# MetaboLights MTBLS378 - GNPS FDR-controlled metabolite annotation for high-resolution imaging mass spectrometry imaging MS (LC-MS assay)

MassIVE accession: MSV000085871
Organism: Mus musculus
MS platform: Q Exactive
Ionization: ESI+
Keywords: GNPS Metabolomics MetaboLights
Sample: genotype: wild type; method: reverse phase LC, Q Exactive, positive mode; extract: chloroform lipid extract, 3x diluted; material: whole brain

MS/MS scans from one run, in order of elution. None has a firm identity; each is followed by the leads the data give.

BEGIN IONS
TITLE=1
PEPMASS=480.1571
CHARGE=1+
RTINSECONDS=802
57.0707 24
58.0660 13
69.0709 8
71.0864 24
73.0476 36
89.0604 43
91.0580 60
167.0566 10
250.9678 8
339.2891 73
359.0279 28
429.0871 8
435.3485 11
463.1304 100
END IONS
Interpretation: Small ions: 89.0604 C4H9O2+, 71.0864 C5H11+, 58.0660 C3H8N+, 57.0707 C4H9+. Often a marker: 89.0604 (polyethylene glycol unit); isomers are possible. Formula: undetermined. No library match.

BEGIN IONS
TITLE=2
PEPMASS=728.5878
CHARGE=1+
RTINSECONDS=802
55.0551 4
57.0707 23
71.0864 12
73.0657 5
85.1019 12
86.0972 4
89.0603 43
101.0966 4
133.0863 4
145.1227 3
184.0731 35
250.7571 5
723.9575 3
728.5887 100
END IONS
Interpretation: Small ions: 145.1227 C8H17O2+, 133.0863 C6H13O3+, 101.0966 C6H13O+, 89.0603 C4H9O2+, 86.0972 C5H12N+, 85.1019 C6H13+, 73.0657 C4H9O+, 71.0864 C5H11+, 57.0707 C4H9+, 55.0551 C4H7+. Often a marker: 89.0603 (polyethylene glycol unit); isomers are possible. Formula: undetermined. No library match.

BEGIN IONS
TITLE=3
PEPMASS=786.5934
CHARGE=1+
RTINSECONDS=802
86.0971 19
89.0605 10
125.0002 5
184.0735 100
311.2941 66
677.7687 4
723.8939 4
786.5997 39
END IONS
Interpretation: Small ions: 89.0605 C4H9O2+, 86.0971 C5H12N+. Formula: undetermined. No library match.
